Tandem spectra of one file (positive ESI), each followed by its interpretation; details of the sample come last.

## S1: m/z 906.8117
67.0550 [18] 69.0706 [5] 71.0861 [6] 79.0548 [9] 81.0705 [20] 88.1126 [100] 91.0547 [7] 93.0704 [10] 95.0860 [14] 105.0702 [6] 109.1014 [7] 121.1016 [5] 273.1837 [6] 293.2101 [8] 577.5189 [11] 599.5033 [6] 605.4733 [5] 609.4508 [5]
By mass alone: 121.1016 C9H13+, 109.1014 C8H13+, 105.0702 C8H9+, 95.0860 C7H11+, 93.0704 C7H9+, 91.0547 C7H7+, 88.1126 C5H14N+, 81.0705 C6H9+, 79.0548 C6H7+, 71.0861 C5H11+, 69.0706 C5H9+, 67.0550 C5H7+. RT = 14.9 min Energy setting: 40.

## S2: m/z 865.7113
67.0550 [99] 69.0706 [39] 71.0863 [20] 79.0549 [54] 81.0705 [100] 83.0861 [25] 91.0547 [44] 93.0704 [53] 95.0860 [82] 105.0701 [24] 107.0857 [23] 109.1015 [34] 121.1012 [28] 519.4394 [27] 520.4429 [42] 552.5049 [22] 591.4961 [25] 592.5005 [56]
Ion formula probably C55H94NO6+. The spectrum may be mixed. RT = 14.9 min Energy setting: 40.

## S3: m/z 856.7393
60.0816 [100] 67.0550 [7] [C5H7+] 81.0705 [7] [C6H9+] 93.0704 [4] [C7H9+] 95.0860 [6] [C7H11+] 184.0730 [6] 600.5063 [5] 856.7431 [6] [C54H98NO6+ (precursor)]
Ion formula probably C54H98NO6+. Likely class: Glycerolipids. Estimated probability 0.74. RT = 14.9 min Energy setting: 40.

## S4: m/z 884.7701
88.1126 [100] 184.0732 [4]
Ion formula probably C56H102NO6+. Estimated probability 0.83. RT = 14.9 min Energy setting: 40.

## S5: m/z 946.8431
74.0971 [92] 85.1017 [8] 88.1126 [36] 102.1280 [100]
By mass alone: 102.1280 C6H16N+, 88.1126 C5H14N+, 85.1017 C6H13+, 74.0971 C4H12N+. RT = 14.9 min Energy setting: 40.

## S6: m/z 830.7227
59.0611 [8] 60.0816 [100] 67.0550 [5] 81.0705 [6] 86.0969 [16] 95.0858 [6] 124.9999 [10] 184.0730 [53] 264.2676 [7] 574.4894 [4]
By mass alone: 95.0858 C7H11+, 86.0969 C5H12N+, 81.0705 C6H9+, 60.0816 C3H10N+, 59.0611 C2H7N2+. RT = 14.9 min Energy setting: 40.

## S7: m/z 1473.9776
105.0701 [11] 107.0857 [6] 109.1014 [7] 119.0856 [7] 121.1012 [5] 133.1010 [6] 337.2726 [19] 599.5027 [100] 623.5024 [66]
Composition C83H143O17P2+; not identified further. Some main peaks are unassigned, so the spectrum may be mixed. RT = 14.9 min Energy setting: 40.

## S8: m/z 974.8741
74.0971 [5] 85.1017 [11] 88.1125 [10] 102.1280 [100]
By mass alone: 102.1280 C6H16N+, 88.1125 C5H14N+, 85.1017 C6H13+. RT = 14.9 min Energy setting: 40.

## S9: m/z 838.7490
67.0550 [42] [C5H7+] 69.0706 [38] [C5H9+] 71.0862 [36] [C5H11+] 79.0548 [17] [C6H7+] 81.0704 [51] [C6H9+] 83.0861 [29] [C6H11+] 85.1017 [13] [C6H13+] 93.0703 [17] [C7H9+] 95.0859 [51] [C7H11+] 97.1016 [18] [C7H13+] 109.1013 [21] [C8H13+] 121.1011 [17] [C9H13+] 313.2732 [18] [C19H37O3+] 547.4702 [12] 549.4865 [56] [C35H65O4+] 551.5015 [33] 565.4820 [70] [C35H65O5+] 577.5180 [100] [C37H69O4+]
Ion formula probably C51H100NO7+. RT = 15.0 min Energy setting: 40.

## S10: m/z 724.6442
55.0551 [35] [C4H7+] 57.0707 [59] [C4H9+] 67.0550 [39] [C5H7+] 69.0706 [42] [C5H9+] 71.0498 [20] [C4H7O+] 71.0862 [35] [C5H11+] 81.0706 [58] [C6H9+] 83.0862 [34] [C6H11+] 88.1125 [25] 95.0860 [62] [C7H11+] 97.1016 [22] [C7H13+] 409.3301 [100] [C25H45O4+] 411.3476 [19] [C25H47O4+] 423.3432 [35] 425.3607 [73] 451.3771 [23] [C28H51O4+] 523.4706 [44] [C33H63O4+] 619.5663 [51] [C40H75O4+ loss of C4H11NO2]
Ion formula probably C44H86NO6+. Estimated probability 0.74. RT = 15.0 min Energy setting: 40.

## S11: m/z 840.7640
67.0550 [100] [C5H7+] 69.0706 [32] [C5H9+] 79.0548 [55] [C6H7+] 81.0704 [95] [C6H9+] 91.0547 [53] [C7H7+] 93.0703 [49] [C7H9+] 95.0859 [78] [C7H11+] 105.0701 [28] [C8H9+] 107.0857 [24] [C8H11+] 109.1014 [29] [C8H13+] 121.1012 [24] [C9H13+] 543.4392 [47] 545.4546 [34] 547.4706 [68] 549.4869 [31] 551.5018 [24] [C35H67O4+] 595.4711 [41] 599.5024 [37]
Ion formula probably C51H102NO7+. This ion alone may not settle the call. Estimated probability 0.63. The spectrum may be mixed. RT = 15.0 min Energy setting: 40.

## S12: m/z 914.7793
67.0550 [80] [C5H7+] 69.0706 [36] [C5H9+] 79.0549 [43] [C6H7+] 81.0704 [77] [C6H9+] 83.0861 [17] [C6H11+] 91.0546 [25] [C7H7+] 93.0703 [47] [C7H9+] 95.0859 [61] [C7H11+] 105.0701 [20] [C8H9+] 107.0858 [23] [C8H11+] 109.1014 [28] [C8H13+] 121.1012 [21] [C9H13+] 135.1166 [17] [C10H15+] 277.2156 [17] [C18H29O2+] 601.5179 [59] [C39H69O4+] 603.5339 [38] [C39H71O4+] 615.4977 [100] [C39H67O5+] 617.5126 [42] [C39H69O5+]
Ion formula probably C57H104NO7+. RT = 15.0 min Energy setting: 40.

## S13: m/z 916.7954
67.0550 [67] [C5H7+] 69.0706 [21] [C5H9+] 79.0548 [48] [C6H7+] 81.0704 [65] [C6H9+] 91.0547 [46] [C7H7+] 93.0703 [42] [C7H9+] 95.0859 [46] [C7H11+] 105.0702 [23] [C8H9+] 107.0858 [21] [C8H11+] 109.1014 [17] [C8H13+] 117.0700 [14] [C9H9+] 119.0856 [17] [C9H11+] 121.1012 [21] [C9H13+] 131.0855 [16] [C10H11+] 571.4712 [100] [C37H63O4+] 617.5127 [17] [C39H69O5+] 621.4854 [18] 645.4858 [17]
Ion formula probably C57H106NO7+. Estimated probability 0.74. The spectrum may be mixed. RT = 15.0 min Energy setting: 40.

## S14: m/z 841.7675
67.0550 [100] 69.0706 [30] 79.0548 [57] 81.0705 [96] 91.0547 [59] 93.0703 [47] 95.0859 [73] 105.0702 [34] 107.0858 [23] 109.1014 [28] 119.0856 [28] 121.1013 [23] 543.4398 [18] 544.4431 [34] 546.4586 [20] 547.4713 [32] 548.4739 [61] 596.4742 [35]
By mass alone: 121.1013 C9H13+, 119.0856 C9H11+, 109.1014 C8H13+, 107.0858 C8H11+, 105.0702 C8H9+, 95.0859 C7H11+, 93.0703 C7H9+, 91.0547 C7H7+, 81.0705 C6H9+, 79.0548 C6H7+, 69.0706 C5H9+, 67.0550 C5H7+. Often a marker: 91.0547 (benzyl or tropylium); isomers are possible. The spectrum may be mixed. RT = 15.0 min Energy setting: 40.

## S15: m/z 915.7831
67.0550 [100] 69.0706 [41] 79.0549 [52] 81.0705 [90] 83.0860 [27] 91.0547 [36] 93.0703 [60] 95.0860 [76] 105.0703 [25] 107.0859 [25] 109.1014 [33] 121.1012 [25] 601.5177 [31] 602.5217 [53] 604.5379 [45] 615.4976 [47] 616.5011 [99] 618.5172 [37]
Ion formula probably C57H104NO7+. RT = 15.0 min Energy setting: 40.

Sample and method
Source: Mus musculus
Mass spectrometer: Thermo Q Exactive Plus Orbitrap
Sample metadata: material: heart; treatment: sham surgery (control); time: 2 weeks post-surgery; method: positive ion mode, reversed phase C18; genotype: Fgf21 floxed control (wild type); sample source: Heart
Data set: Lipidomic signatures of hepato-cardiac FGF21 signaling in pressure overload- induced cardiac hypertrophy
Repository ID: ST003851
